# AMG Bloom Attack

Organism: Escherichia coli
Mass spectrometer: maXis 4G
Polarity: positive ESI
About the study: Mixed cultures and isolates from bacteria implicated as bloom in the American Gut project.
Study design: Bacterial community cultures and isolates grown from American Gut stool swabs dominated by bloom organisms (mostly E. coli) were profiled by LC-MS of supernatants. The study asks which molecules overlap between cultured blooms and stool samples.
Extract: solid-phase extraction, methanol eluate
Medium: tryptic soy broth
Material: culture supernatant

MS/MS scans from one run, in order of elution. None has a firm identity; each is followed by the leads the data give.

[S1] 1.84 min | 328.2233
  86.095[624] C5H12N+
  116.070[955] C5H10NO2+
  117.073[45]
  129.102[30]
  136.076[89] C8H10NO+
  181.079[27]
  185.165[1000] C10H21N2O+
  186.171[68]
  213.160[396] C11H21N2O2+
  214.164[25]
  229.153[74] C11H21N2O3+ (C5H9NO lost)
  301.029[24]
Which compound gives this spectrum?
[M+H]+ of C16H29N3O4; a weak lead is Leu-Val-Pro, CC(C)CC(N)C(=O)NC(C(=O)N1CCCC1C(=O)O)C(C)C or something close to it. Likely class: Carboxylic acids and derivatives.
Chance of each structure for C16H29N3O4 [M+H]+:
- 10% Ile-Val-Pro, CCC(C)C(N)C(=O)NC(C(=O)N1CCCC1C(=O)O)C(C)C
- 8% Val-Ile-Pro, CCC(C)C(NC(=O)C(N)C(C)C)C(=O)N1CCCC1C(=O)O
- 6% Leu-Val-Pro, CC(C)CC(N)C(=O)NC(C(=O)N1CCCC1C(=O)O)C(C)C
- 4% Val-Leu-Pro, CC(C)CC(NC(=O)C(N)C(C)C)C(=O)N1CCCC1C(=O)O
- 72% other

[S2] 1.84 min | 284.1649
  83.059[183]
  84.044[236] C4H6NO+
  84.081[380] C5H10N+
  86.096[1000] C5H12N+
  110.071[987]
  112.085[138]
  116.070[336] C5H10NO2+
  120.082[183] C8H10N+
  129.103[301]
  143.118[310]
  177.105[111]
  226.117[129]
  251.151[138]
  253.125[151]
Identity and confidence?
Tentative composition C18H22NO2+.

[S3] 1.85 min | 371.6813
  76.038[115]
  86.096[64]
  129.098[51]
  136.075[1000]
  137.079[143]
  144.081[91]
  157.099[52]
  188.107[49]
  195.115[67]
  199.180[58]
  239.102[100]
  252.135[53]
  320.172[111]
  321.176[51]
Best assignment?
Small ions: 86.096 C5H12N+, 76.038 C2H6NO2+.

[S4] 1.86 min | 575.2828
  120.081[436] C8H10N+
  198.123[130] C9H16N3O2+
  213.123[143] C10H17N2O3+
  216.100[115]
  217.134[346] C13H17N2O+
  226.117[207] C10H16N3O3+
  245.128[466] C14H17N2O2+
  246.130[118]
  331.164[344]
  342.181[76]
  350.206[98]
  428.217[474]
  429.217[96]
  575.282[1000] precursor
Which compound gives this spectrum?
[M+H]+ of C27H38N6O8; probably NC(=O)CCC(NC(=O)C1CCCN1C(=O)C1CCCN1C(=O)C(N)Cc1ccccc1)C(=O)NC(CO)C(=O)O or a near isomer. Likely class: Polypeptides.
Chance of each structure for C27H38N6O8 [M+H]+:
- 74% NC(=O)CCC(NC(=O)C1CCCN1C(=O)C1CCCN1C(=O)C(N)Cc1ccccc1)C(=O)NC(CO)C(=O)O
- 26% other

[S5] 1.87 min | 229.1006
  84.044[28]
  104.053[26]
  125.070[286] C6H9N2O+
  153.065[21]
  153.102[98] C8H13N2O+ (C2H4OS lost)
  181.097[1000] C9H13N2O2+ (CH4S lost)
  182.100[98]
  229.101[385] precursor
Annotation?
[M+H]+ of C10H16N2O2S; a weak lead is cyclo(methionylpropyl), CSCCC1NC(=O)C2CCCN2C1=O or something close to it.
Chance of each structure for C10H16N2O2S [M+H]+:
- 60% cyclo(methionylpropyl), CSCCC1NC(=O)C2CCCN2C1=O
- 40% other

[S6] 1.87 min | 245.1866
  84.045[118] C4H6NO+
  86.095[1000] C5H12N+
  87.100[114]
  105.069[60] C8H9+
  120.079[382] C8H10N+
  130.048[159] C5H8NO3+
  156.077[88]
  162.104[59]
  198.134[75]
  199.177[72]
  217.130[81]
  226.140[66]
  227.111[109]
  245.188[247] precursor
Best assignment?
Ion C12H25N2O3+, likely [M+H]+ of C12H24N2O3; structure open. Likely class: Carboxylic acids and derivatives. This scan alone may not settle the call.
Chance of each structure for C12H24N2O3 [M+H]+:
- 6% Leucylleucine, CC(C)CC(N)C(=O)NC(CC(C)C)C(=O)O
- 5% H-Leu-Ile-OH, CCC(C)C(NC(=O)C(N)CC(C)C)C(=O)O
- 89% other

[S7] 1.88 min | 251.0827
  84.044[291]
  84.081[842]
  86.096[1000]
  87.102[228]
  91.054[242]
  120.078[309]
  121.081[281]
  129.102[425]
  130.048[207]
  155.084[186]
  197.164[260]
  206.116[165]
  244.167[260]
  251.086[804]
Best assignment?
Small ions: 86.096 C5H12N+, 84.081 C5H10N+.

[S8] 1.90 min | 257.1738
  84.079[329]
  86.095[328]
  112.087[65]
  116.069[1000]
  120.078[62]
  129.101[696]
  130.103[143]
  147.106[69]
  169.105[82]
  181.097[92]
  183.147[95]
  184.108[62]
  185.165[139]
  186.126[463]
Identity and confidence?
Small ions: 86.095 C5H12N+, 84.079 C5H10N+.

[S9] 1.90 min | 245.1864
  84.043[101] C4H6NO+
  86.096[1000] C5H12N+
  87.100[140]
  120.080[193] C8H10N+
  130.051[124] C5H8NO3+
  132.101[74] C6H14NO2+
  138.074[36]
  145.106[41]
  154.072[74]
  179.088[40]
  181.099[38]
  181.136[37]
  228.096[44]
  245.184[148] precursor
Which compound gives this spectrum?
Ion C12H25N2O3+, likely [M+H]+ of C12H24N2O3; structure open. Likely class: Carboxylic acids and derivatives. This scan alone may not settle the call.
Chance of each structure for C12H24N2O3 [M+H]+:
- 6% Leucylleucine, CC(C)CC(N)C(=O)NC(CC(C)C)C(=O)O
- 5% H-Leu-Ile-OH, CCC(C)C(NC(=O)C(N)CC(C)C)C(=O)O
- 89% other

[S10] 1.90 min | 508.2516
  86.095[109] C5H12N+
  110.070[493] C5H8N3+
  111.073[40]
  129.101[38] C6H13N2O+
  136.073[29]
  181.108[28]
  215.139[33] C10H19N2O3+
  227.115[188]
  228.119[48]
  391.209[106] C18H27N6O4+
  419.205[191] C19H27N6O5+ (C3H7NO2 lost)
  420.209[39]
  505.241[32]
  508.251[1000]
Annotation?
Ion C22H34N7O7+, likely [M+H]+ of C22H33N7O7; structure open. Likely class: Polypeptides.
Chance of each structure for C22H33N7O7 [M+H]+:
- 12% CC(C)CC(NC(=O)CNC(=O)C1CCC(=O)N1)C(=O)NC(Cc1cnc[nH]1)C(=O)NC(C)C(=O)O (in silico)
- 7% CCC(C)C(NC(=O)CNC(=O)C1CCC(=O)N1)C(=O)NC(Cc1cnc[nH]1)C(=O)NC(C)C(=O)O (in silico)
- 81% other

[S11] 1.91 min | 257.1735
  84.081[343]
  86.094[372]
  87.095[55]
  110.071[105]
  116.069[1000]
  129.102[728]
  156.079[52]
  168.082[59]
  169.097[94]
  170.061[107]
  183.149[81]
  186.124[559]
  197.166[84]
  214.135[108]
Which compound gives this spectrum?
Small ions: 84.081 C5H10N+.

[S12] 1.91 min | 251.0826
  84.042[295] C2H7NNaO+
  84.080[474] C5H10N+
  86.095[924] C5H12N+
  110.069[207]
  118.063[167] C6H9NNa+
  129.102[1000] C6H13N2O+
  151.086[231] C8H11N2O+ (C2H5NaOS lost)
  151.133[143]
  155.089[211] C9H15S+ (CHN2NaO2 lost)
  156.082[223]
  231.087[171]
  238.128[215]
  244.164[191]
  251.083[893] precursor
Which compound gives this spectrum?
Ion C10H16N2NaO2S+, likely [M+Na]+ of C10H16N2O2S; structure open. Likely class: Carboxylic acids and derivatives. This ion alone may not settle the call.

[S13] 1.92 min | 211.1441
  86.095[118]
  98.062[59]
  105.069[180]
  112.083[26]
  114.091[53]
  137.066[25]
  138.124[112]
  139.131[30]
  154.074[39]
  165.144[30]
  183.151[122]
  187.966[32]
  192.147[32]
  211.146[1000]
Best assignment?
Ranked ion formulas (unconfirmed): C11H19N2O2+ (score 0.25, explains 37%). Small ions: 86.095 C5H12N+.

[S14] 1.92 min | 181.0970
  84.041[50]
  97.053[76]
  121.060[50]
  125.071[632] C6H9N2O+ (C3H4O lost)
  128.975[50]
  138.065[50]
  150.079[47]
  153.102[99] C8H13N2O+ (CO lost)
  153.139[70]
  154.108[72]
  159.960[74]
  164.058[43]
  166.070[47]
  181.098[1000] precursor
Which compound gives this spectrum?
Tentative composition C9H13N2O2+. May be an in-source fragment.

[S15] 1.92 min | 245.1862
  81.032[60] C5H5O+
  84.043[70] C4H6NO+
  86.096[1000] C5H12N+
  98.059[46] C5H8NO+
  120.080[229] C8H10N+
  130.051[98] C5H8NO3+
  132.098[64]
  181.099[38]
  183.099[44]
  195.109[45]
  199.180[42] C11H23N2O+ (CH2O2 lost)
  217.136[42]
  226.125[39]
  245.183[82] precursor
Annotation?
The ion is C12H25N2O3+. Likely class: Carboxylic acids and derivatives. This scan alone may not settle the call.

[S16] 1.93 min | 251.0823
  84.049[87]
  84.082[309]
  86.097[544] C5H12N+
  91.053[77]
  101.107[67] C5H13N2+
  110.069[100]
  120.079[160] C6H11NNa+
  129.103[458] C6H13N2O+
  130.049[172]
  148.063[82]
  182.997[80]
  238.136[137]
  242.186[129]
  251.082[1000] precursor
What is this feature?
Ion C10H16N2NaO2S+, likely [M+Na]+ of C10H16N2O2S; structure open. This ion alone may not settle the call.

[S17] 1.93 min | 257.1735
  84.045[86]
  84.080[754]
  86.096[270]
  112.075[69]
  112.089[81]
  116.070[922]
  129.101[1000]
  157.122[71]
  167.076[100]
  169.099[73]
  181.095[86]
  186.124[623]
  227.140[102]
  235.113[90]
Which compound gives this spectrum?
Small ions: 86.096 C5H12N+, 84.080 C5H10N+.

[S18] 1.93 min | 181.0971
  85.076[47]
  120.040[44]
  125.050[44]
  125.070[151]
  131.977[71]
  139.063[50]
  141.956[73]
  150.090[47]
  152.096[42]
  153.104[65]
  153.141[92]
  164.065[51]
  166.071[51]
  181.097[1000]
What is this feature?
Tentative composition C9H13N2O2+. May be an in-source fragment.

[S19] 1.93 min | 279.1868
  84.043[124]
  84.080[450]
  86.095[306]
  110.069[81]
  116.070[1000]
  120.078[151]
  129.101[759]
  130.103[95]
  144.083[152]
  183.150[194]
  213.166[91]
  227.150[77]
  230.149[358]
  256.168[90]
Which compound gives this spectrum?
Small ions: 116.070 C5H10NO2+, 86.095 C5H12N+, 84.080 C5H10N+.

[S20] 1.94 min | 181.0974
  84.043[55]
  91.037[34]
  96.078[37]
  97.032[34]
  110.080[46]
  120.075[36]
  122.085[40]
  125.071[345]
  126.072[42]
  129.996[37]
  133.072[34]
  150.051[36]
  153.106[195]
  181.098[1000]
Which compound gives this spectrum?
The ion is C9H13N2O2+. This scan alone may not settle the call.

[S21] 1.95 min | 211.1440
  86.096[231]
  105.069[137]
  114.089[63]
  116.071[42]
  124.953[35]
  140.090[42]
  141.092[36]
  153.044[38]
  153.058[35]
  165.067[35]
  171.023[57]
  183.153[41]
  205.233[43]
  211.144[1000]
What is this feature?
Ion C11H19N2O2+, likely [M+H]+ of C11H18N2O2; structure open.

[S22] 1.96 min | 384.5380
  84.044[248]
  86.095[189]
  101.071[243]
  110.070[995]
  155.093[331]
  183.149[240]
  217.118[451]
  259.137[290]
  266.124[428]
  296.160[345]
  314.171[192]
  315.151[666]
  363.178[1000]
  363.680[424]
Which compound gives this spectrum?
Small ions: 101.071 C4H9N2O+, 86.095 C5H12N+.

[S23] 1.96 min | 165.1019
  120.064[18]
  120.075[17]
  121.054[28]
  121.074[37] C7H9N2+ (C2H4O lost)
  122.083[282]
  123.091[213] C7H11N2+ (C2H2O lost)
  125.987[17]
  135.089[29]
  136.089[16]
  139.983[23]
  148.088[23]
  149.008[27]
  161.054[31]
  165.102[1000] precursor
Annotation?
Ion C9H13N2O+, likely [M+H]+ of C9H12N2O; structure open. This scan alone may not settle the call.

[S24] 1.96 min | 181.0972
  83.052[79]
  85.072[58]
  108.081[60] C7H10N+ (C2H3NO2 lost)
  125.071[813] C6H9N2O+ (C3H4O lost)
  138.064[106]
  153.063[55]
  153.150[67]
  154.072[79]
  160.943[62]
  164.102[65]
  165.054[62]
  169.044[60]
  172.113[108]
  181.098[1000] precursor
Annotation?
Tentative composition C9H13N2O2+.

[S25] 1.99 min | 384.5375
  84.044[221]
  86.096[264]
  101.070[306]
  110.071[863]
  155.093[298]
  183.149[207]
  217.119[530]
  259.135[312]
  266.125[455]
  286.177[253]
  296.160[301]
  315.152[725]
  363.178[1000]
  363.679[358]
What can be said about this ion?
Small ions: 101.070 C4H9N2O+, 86.096 C5H12N+.

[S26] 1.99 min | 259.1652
  84.080[730] C5H10N+
  85.063[248] C5H9O+
  85.085[99]
  86.092[63]
  113.071[58] C5H9N2O+
  120.083[139]
  129.100[397] C6H13N2O+
  130.086[133] C6H12NO2+
  147.113[176] C6H15N2O2+
  188.071[59]
  195.146[87]
  215.123[56]
  241.147[85]
  259.167[1000] precursor
Identity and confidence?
Tentative composition C12H23N2O4+. Likely class: Carboxylic acids and derivatives.
Chance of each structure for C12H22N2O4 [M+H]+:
- 13% N6-Cyclopentyloxycarbon-yl-lysine (Cyc), NC(CCCCNC(=O)OC1CCCC1)C(=O)O
- 4% NCCCCC(NC(=O)C1CCOCC1)C(=O)O (in silico)
- 83% other

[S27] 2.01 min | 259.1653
  84.080[670] C5H10N+
  85.063[212] C5H9O+
  86.094[132]
  107.049[156] C7H7O+
  120.080[339] C8H10N+
  129.090[123] C7H13O2+
  130.084[141]
  136.074[71] C8H10NO+
  170.059[125]
  186.121[69]
  229.187[76]
  233.133[93]
  241.148[95]
  259.165[1000] precursor
What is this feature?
Ion C12H23N2O4+, likely [M+H]+ of C12H22N2O4; structure open. Likely class: Carboxylic acids and derivatives.

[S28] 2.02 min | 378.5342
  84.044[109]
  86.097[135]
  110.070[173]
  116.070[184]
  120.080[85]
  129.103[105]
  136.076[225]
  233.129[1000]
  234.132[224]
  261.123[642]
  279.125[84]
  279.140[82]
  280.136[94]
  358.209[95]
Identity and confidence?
Small ions: 129.103 C6H13N2O+, 116.070 C5H10NO2+, 86.097 C5H12N+.

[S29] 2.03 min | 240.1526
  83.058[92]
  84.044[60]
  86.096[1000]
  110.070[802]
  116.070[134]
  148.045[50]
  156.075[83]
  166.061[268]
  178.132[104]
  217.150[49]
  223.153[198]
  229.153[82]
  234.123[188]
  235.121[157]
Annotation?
Small ions: 86.096 C5H12N+.
